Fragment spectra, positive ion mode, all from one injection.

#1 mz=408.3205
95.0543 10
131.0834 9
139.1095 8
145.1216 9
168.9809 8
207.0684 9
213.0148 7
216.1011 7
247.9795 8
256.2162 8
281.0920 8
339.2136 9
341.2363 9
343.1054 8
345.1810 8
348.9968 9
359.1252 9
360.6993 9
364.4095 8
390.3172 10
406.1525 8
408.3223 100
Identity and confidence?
Tentative composition C23H42N3O3+. This scan alone may not settle the call. It comes off at 3.7 min.

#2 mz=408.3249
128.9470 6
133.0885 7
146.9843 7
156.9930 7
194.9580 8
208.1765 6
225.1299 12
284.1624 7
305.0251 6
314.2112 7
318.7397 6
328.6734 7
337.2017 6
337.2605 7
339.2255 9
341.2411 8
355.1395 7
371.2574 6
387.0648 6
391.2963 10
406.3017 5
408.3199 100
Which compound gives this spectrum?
Tentative composition C23H42N3O3+. This scan alone may not settle the call. It comes off at 3.7 min.

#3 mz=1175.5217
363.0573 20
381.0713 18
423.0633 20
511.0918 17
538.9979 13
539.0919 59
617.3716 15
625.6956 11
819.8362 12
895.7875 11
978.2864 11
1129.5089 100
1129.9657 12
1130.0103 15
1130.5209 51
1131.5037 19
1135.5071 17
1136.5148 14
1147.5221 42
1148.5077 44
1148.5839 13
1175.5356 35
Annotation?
Mass differences fit HCN to 1148.5077, CO to 1147.5221. No confident formula. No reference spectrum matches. It comes off at 3.8 min.

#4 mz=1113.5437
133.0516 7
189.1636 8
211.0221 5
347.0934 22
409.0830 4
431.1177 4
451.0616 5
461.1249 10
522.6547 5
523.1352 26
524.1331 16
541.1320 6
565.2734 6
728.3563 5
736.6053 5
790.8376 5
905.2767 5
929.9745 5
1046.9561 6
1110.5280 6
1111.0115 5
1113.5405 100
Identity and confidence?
Tentative composition C53H86NaO23+. It comes off at 3.8 min.

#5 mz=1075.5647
159.0295 14 C6H7O5+
191.1752 12
203.1795 12 C15H23+
233.1969 14
243.2112 11 C18H27+
273.0653 10
309.0518 11
405.3533 27 C30H45+
406.3496 16
423.3196 13
423.3611 100 C30H47O+
424.3638 34
441.3714 45 C30H49O2+
581.3799 28
599.3893 26
737.4885 14 C41H69O11+
749.4545 13
750.4515 15
929.5127 23 C47H77O18+
930.5225 11
1044.6589 10
1075.5769 37 C53H87O22+ precursor
Annotation?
Likely CC1OC(OC2CC(C)(C)CC3C4=CCC5C6(C)CCC(OC7OC(C(=O)O)C(O)C(O)C7OC7OC(CO)C(O)C(O)C7OC7OCC(O)C(O)C7O)C(C)(CO)C6CCC5(C)C4(C)CCC23C)C(O)C(O)C1O or a close isomer (C53H86O22, [M+H]+). Estimated probability 0.74. It comes off at 3.9 min.
Candidates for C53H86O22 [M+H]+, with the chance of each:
- 0.14 CC1OC(OC2CC(C)(C)CC3C4=CCC5C6(C)CCC(OC7OC(C(=O)O)C(O)C(O)C7OC7OC(CO)C(O)C(O)C7OC7OCC(O)C(O)C7O)C(C)(CO)C6CCC5(C)C4(C)CCC23C)C(O)C(O)C1O
- 0.14 CC1OC(OC2C(OC3C(OC4CCC5(C)C(CCC6(C)C5CC=C5C7CC(C)(C)CC(O)C7(C)CCC56C)C4(C)CO)OC(C(=O)O)C(O)C3O)OC(CO)C(O)C2OC2OCC(O)C(O)C2O)C(O)C(O)C1O
- 0.04 CC1OC(OC2C(OC3C(OC4CCC5(C)C(CCC6(C)C5CC=C5C7CC(C)(C)C(O)C(O)C7(C)CCC56C)C4(C)C)OC(C(=O)O)C(O)C3O)OC(CO)C(O)C2O)C(O)C(O)C1OC1OCC(O)C(O)C1O
- 0.03 CC1OC(OC2C(OC3C(OC4CCC5(C)C(CCC6(C)C5CC=C5C7CC(C)(C)CC(OC8OCC(O)C(O)C8O)C7(C)CCC56C)C4(C)CO)OC(C(=O)O)C(O)C3O)OC(CO)C(O)C2O)C(O)C(O)C1O
- 0.65 not listed

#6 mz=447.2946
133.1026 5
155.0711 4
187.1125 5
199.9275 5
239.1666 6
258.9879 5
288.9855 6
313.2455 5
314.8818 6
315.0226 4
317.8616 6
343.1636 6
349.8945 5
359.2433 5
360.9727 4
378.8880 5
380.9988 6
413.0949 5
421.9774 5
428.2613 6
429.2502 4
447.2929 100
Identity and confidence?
Tentative composition C21H44NaO8+. Another ion of the same compound would help confirm this. It comes off at 3.9 min.

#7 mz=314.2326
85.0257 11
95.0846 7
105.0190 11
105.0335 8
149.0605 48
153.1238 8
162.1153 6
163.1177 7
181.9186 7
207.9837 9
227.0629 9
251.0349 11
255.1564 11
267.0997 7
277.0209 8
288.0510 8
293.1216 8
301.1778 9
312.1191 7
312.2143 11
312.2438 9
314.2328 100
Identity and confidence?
Tentative composition C17H32NO4+. It comes off at 4.0 min.

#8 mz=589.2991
283.1433 3 C17H19N2O2+
299.1364 4 C12H19N4O5+
318.1674 3 C13H24N3O6+
333.1838 12
343.1637 25
344.1725 5
346.1905 17 C22H24N3O+
347.1956 8
348.2048 13
390.1842 3 C23H24N3O3+
392.2005 8
405.1985 7
406.2081 9
421.2312 7
463.2093 3 C28H31O6+
464.2151 35
465.2216 28 C30H29N2O3+
466.2276 16
467.2438 3
468.2339 4
587.2861 26
589.3002 100 C33H41N4O6+ precursor
What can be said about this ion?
Likely formula C33H40N4O6 ([M+H]+, ion C33H41N4O6+). Likely class: Tetrapyrroles and derivatives. Estimated probability 0.95. It comes off at 4.1 min.
Candidates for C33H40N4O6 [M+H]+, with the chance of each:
- 0.12 CC=C1C(=Cc2[nH]c(C=C3N=C(CC4NC(=O)C(CC)=C4C)C(C)=C3CCC(=O)O)c(CCC(=O)O)c2C)NC(=O)C1C (in silico)
- 0.88 not listed

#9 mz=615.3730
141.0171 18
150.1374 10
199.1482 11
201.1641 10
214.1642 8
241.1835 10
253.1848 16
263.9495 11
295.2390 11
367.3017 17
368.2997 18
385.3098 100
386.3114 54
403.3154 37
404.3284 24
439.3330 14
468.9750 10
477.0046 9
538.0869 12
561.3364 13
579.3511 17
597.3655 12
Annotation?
The ion is C32H55O11+. This scan alone may not settle the call. It comes off at 4.1 min.

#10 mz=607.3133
148.0744 33
149.0803 16
166.0852 100
185.1111 10
272.1501 11 C13H22NO5+
273.1603 13 C16H21N2O2+
279.1693 10 C15H23N2O3+
286.1180 12 C15H16N3O3+
289.1547 21 C16H21N2O3+
291.1680 39 C11H23N4O5+
292.1799 12 C19H22N3+
298.1357 13 C20H16N3+
313.1684 14
407.1649 13
443.2297 12 C23H31N4O5+
480.2111 24 C26H30N3O6+
482.2321 12
539.6858 10
588.2997 11
603.1104 12
605.2957 33
607.3089 44 C33H43N4O7+ precursor
Best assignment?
Tentative composition C33H43N4O7+. This scan alone may not settle the call. Estimated probability 0.76. It comes off at 4.1 min.

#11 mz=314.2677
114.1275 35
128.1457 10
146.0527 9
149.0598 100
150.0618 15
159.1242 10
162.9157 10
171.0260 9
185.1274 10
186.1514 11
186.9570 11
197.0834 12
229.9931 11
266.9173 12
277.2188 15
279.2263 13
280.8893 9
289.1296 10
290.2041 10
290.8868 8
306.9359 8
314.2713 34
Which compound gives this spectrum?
The ion is C18H36NO3+. This scan alone may not settle the call. It comes off at 4.1 min.

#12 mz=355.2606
81.0703 14 C6H9+
95.0833 19
141.0681 16
143.0853 30 C11H11+
145.1014 23 C11H13+
157.0986 15
159.1154 17
169.1056 17
170.1035 14
185.1341 21 C14H17+
209.1317 21
225.1618 15
245.1527 26
271.1668 21 C16H24NaO2+
272.1687 23
273.1760 17
285.1844 21 C17H26NaO2+
313.2087 14
317.2237 15
335.2401 25
353.2475 78
355.2621 100 C22H36NaO2+ precursor
Annotation?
Tentative composition C22H36NaO2+. Estimated probability 0.53. It comes off at 4.2 min.

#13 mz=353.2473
143.0850 16 C11H11+
157.1025 21 C12H13+
169.1053 11
171.1155 13
181.1010 9 C14H13+
183.1187 14 C14H15+
185.1336 13 C14H17+
195.1146 12
197.1320 10 C15H17+
199.1493 9 C15H19+
209.1317 21 C16H17+
227.1425 10 C16H19O+
235.1483 21 C18H19+
245.1528 44 C16H21O2+
253.1583 27 C18H21O+
271.1668 47
272.1726 10
297.1846 12 C20H25O2+
311.2021 12 C21H27O2+
317.2221 10
335.2378 34 C24H31O+
353.2474 100 C24H33O2+ precursor
Which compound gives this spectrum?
The ion is C24H33O2+. Likely class: Steroids and steroid derivatives. Possibly formed in the source. Estimated probability 1.00. It comes off at 4.2 min.

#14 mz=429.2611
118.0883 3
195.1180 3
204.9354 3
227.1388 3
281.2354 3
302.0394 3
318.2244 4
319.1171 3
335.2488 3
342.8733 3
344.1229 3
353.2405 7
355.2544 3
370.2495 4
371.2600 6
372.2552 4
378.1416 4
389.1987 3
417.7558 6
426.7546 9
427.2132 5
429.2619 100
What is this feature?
Tentative composition C24H38NaO5+. This scan alone may not settle the call. It comes off at 4.2 min.

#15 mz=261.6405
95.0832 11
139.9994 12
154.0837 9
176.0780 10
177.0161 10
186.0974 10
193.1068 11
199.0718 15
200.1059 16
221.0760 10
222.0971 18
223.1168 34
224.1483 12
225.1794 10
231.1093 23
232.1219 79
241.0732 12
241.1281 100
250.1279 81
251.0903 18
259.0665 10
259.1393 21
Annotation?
No confident formula. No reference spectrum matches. It comes off at 4.2 min.

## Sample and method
Source: Homo sapiens
Mass spectrometer: impact
Sample: method: C18 reverse phase, ESI positive, Maxis Impact HD; material: feces; time: day 18; clinical group: healthy; extract: ethanol-water (9:1)
Dataset: Malawi Legume Study
